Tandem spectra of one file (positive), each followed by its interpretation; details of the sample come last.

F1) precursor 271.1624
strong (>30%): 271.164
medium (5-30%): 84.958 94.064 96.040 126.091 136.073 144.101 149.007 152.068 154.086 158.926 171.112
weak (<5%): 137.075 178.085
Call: Ion formula probably C13H23N2O4+. This scan alone may not settle the call. Eluted at 2.0 min.

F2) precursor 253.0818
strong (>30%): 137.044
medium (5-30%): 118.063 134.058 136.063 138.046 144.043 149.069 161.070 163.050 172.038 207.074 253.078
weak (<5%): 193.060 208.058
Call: Unassigned. Eluted at 0.4 min.

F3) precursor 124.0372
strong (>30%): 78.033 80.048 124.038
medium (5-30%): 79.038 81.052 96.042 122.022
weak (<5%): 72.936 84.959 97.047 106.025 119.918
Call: Neutral losses: CO to 96.042, CO2 to 80.048. Small ions: 80.048 C5H6N+, 78.033 C5H4N+. Eluted at 0.3 min.

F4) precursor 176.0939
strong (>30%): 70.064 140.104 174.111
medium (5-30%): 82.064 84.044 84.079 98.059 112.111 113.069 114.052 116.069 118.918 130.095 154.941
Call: Small ions: 112.111 C7H14N+, 82.064 C5H8N+, 70.064 C4H8N+. Eluted at 0.2 min.

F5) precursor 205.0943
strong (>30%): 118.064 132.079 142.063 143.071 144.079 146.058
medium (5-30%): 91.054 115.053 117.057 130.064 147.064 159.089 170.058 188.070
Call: Small ions: 144.079 C10H10N+, 142.063 C10H8N+, 132.079 C9H10N+, 118.064 C8H8N+, 115.053 C9H7+, 91.054 C7H7+. Eluted at 0.9 min.

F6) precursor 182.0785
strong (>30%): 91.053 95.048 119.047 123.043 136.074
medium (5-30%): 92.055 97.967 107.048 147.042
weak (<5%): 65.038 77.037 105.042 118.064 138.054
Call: Ion formula probably C7H13NNaO3+. This spectrum alone may not be enough to confirm it. (p = 0.72). Eluted at 0.3 min.
Peaks: 65.038 = C5H5+; 77.037 = C6H5+; 91.053 = C7H7+ (H6NNaO3 lost); 95.048 = C6H7O+ (CH6NNaO2 lost); 107.048 = C7H7O+ (H6NNaO2 lost); 123.043 = C7H7O2+ (H6NNaO lost)

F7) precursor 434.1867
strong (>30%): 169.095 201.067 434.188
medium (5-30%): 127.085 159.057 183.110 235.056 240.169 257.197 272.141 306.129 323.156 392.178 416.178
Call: Candidate ion formulas, none certain: C25H28N3O2S+ (score 0.57, explains 84%); C19H29N3NaO7+ (score 0.23, explains 87%). If right, neutral C25H27N3O2S, [M+H]+. Assuming C25H28N3O2S+: fragment formulas: 323.156 C20H23N2S+, 306.129 C20H20NS+, 235.056 C16H11S+, 183.110 C9H15N2O2+, 169.095 C8H13N2O2+, 159.057 C6H11N2OS+, 127.085 C6H11N2O+. Eluted at 0.4 min.

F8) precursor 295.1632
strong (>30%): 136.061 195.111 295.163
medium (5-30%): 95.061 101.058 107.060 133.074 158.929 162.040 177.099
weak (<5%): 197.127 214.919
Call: Ion formula probably C15H23N2O4+. (p = 0.80). Eluted at 2.3 min.
Peaks: 101.058 = C5H9O2+; 107.060 = C6H7N2+; 136.061 = C7H8N2O+•; 162.040 = C8H6N2O2+•; 195.111 = C10H15N2O2+; 197.127 = C10H17N2O2+ (C5H6O2 lost); 295.163 = C15H23N2O4+ (precursor)

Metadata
Sample origin: Mus musculus
Acquired on: maXis
Preparation in this study: Samples extracted in 1:1 methanol/water with sulfamethazine, homogenized, dried and resuspended with sulfadimethoxine; C18 reversed-phase UHPLC-MS/MS on a Q-Exactive.
Treatment: activating DREADD virus with C21
Genotype: TH-Cre
Material: feces
Time: before C21
Tags: mouse, enteric nervous system
Accession: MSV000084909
